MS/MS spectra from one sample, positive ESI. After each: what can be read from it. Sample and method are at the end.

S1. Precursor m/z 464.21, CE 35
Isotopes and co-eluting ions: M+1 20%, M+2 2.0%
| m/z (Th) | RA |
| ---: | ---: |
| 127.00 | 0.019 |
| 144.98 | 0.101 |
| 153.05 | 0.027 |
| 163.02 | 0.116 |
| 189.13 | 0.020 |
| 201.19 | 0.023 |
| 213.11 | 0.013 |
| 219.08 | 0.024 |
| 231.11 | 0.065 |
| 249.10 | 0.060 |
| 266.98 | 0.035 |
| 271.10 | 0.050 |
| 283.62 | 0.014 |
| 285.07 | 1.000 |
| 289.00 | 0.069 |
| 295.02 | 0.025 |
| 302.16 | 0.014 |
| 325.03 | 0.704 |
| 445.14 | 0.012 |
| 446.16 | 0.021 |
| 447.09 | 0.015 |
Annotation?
Best ion formula, uncertain: C20H34NO11+. This spectrum alone may not be enough to confirm it. Confidence 0.76. Elutes at 4.5 min.

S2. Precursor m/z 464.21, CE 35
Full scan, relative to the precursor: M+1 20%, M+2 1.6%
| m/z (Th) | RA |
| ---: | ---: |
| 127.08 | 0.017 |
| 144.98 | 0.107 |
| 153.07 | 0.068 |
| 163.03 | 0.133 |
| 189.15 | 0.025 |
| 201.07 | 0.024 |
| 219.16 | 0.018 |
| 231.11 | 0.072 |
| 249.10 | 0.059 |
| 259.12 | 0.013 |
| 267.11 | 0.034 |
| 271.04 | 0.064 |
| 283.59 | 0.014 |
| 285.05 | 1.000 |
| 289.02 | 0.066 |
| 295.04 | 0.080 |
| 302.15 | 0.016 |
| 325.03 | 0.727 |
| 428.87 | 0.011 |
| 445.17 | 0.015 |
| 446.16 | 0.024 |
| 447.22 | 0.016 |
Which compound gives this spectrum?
Best ion formula, uncertain: C20H34NO11+. This spectrum alone may not be enough to confirm it. Elutes at 4.5 min.

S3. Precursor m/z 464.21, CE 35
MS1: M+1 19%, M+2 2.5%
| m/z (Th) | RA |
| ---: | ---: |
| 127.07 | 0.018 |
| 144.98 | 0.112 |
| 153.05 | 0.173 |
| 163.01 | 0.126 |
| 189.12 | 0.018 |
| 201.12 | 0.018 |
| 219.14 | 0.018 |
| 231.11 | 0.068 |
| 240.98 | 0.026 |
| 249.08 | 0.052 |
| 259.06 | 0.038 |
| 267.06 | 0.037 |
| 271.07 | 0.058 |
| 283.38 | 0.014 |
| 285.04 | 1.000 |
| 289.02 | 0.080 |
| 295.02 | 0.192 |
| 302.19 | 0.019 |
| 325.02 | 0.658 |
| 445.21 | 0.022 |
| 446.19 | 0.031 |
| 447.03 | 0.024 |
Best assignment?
Best ion formula, uncertain: C20H34NO11+. This spectrum alone may not be enough to confirm it. Elutes at 4.5 min.

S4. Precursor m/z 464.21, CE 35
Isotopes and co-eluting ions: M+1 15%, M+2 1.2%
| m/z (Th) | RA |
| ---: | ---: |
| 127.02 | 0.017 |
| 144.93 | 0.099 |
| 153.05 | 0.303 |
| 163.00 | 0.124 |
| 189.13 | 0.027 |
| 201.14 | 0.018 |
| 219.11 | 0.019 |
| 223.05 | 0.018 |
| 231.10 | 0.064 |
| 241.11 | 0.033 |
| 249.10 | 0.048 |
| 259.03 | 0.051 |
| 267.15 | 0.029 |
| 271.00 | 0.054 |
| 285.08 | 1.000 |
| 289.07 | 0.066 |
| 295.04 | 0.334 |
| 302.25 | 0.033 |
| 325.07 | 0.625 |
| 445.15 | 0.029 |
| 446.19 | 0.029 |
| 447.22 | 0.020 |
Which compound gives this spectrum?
Best ion formula, uncertain: C20H34NO11+. This spectrum alone may not be enough to confirm it. Elutes at 4.5 min.

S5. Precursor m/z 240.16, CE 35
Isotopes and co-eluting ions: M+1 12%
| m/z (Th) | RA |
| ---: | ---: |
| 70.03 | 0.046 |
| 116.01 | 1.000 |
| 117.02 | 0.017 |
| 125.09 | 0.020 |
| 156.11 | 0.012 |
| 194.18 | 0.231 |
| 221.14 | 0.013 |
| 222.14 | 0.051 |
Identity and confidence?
Best ion formula, uncertain: C13H22NO3+. This spectrum alone may not be enough to confirm it. Elutes at 4.5 min.

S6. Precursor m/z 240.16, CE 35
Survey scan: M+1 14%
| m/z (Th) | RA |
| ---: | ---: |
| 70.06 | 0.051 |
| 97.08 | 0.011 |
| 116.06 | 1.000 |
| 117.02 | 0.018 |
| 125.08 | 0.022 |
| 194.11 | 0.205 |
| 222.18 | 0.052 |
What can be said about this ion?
Best ion formula, uncertain: C13H22NO3+. This spectrum alone may not be enough to confirm it. Elutes at 4.6 min.

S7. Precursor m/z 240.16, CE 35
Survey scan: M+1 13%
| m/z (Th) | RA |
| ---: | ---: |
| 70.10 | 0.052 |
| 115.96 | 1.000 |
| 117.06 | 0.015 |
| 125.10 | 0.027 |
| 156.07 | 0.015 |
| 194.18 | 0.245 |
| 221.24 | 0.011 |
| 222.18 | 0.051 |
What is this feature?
Best ion formula, uncertain: C13H22NO3+. This spectrum alone may not be enough to confirm it. Elutes at 4.6 min.

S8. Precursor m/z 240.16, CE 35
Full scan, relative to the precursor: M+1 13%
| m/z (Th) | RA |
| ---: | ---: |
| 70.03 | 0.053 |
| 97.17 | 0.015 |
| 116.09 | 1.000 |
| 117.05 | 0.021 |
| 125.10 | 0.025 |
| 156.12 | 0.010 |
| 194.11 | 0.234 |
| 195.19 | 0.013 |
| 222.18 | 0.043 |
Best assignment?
Best ion formula, uncertain: C13H22NO3+. This spectrum alone may not be enough to confirm it. Elutes at 4.6 min.

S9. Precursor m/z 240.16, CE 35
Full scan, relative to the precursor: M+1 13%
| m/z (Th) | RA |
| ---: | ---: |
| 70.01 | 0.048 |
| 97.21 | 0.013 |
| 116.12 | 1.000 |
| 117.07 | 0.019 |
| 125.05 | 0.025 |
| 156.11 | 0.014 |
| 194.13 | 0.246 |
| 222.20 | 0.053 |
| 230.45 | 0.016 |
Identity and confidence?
Best ion formula, uncertain: C13H22NO3+. This spectrum alone may not be enough to confirm it. Elutes at 4.6 min.

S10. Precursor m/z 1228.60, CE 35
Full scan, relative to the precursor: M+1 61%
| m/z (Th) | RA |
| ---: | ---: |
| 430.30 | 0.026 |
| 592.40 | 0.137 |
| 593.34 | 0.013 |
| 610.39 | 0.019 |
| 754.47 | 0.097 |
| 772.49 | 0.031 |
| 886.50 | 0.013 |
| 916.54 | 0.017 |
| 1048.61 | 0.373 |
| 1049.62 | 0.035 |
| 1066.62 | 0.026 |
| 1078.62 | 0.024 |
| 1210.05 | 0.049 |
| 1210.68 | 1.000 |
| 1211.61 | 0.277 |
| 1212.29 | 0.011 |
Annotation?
Best ion formula, uncertain: C56H94NO28+. This spectrum alone may not be enough to confirm it. Elutes at 4.6 min.

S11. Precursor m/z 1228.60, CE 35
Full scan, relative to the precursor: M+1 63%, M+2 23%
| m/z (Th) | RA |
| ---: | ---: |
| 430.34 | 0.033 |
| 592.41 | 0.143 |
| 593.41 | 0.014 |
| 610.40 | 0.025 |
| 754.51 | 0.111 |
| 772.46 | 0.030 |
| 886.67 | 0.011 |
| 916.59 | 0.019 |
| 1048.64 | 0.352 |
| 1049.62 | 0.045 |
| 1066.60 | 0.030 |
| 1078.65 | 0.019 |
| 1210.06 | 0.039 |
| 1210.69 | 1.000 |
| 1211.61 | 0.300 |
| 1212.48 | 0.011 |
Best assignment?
Best ion formula, uncertain: C56H94NO28+. This spectrum alone may not be enough to confirm it. Elutes at 4.6 min.

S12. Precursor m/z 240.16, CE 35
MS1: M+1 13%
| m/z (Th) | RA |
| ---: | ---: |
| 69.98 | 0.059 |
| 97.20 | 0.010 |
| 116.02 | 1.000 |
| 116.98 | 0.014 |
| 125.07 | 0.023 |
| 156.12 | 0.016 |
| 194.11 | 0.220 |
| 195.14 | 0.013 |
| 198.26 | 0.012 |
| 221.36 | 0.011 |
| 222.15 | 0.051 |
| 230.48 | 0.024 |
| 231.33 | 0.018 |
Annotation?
Best ion formula, uncertain: C13H22NO3+. This spectrum alone may not be enough to confirm it. Elutes at 4.6 min.

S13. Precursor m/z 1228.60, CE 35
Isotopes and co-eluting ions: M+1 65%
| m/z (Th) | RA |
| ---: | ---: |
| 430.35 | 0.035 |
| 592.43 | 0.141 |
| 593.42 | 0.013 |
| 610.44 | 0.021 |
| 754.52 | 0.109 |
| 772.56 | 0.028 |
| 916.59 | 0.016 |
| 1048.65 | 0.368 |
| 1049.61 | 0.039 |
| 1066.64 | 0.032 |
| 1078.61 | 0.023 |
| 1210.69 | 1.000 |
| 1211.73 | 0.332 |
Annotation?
Best ion formula, uncertain: C56H94NO28+. This spectrum alone may not be enough to confirm it. Elutes at 4.7 min.

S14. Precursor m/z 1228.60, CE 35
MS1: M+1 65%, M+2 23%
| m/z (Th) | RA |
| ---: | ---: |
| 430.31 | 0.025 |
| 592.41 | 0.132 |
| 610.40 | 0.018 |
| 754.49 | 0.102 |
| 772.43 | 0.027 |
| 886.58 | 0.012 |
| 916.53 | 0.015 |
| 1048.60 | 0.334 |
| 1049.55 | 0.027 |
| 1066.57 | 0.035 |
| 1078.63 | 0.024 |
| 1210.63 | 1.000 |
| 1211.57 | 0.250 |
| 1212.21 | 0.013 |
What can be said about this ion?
Best ion formula, uncertain: C56H94NO28+. This spectrum alone may not be enough to confirm it. Elutes at 4.7 min.

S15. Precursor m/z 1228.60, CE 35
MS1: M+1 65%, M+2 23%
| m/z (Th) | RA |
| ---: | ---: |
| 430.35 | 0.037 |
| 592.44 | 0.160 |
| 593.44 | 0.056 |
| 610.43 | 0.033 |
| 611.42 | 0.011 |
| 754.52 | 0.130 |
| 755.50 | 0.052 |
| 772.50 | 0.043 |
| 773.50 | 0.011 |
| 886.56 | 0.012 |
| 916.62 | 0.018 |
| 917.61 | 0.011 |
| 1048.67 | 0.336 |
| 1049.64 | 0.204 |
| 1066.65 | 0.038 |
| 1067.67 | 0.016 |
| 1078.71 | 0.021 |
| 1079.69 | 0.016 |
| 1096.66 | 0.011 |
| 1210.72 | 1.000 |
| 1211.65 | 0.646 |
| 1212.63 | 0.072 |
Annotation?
Best ion formula, uncertain: C56H94NO28+. This spectrum alone may not be enough to confirm it. Elutes at 4.7 min.

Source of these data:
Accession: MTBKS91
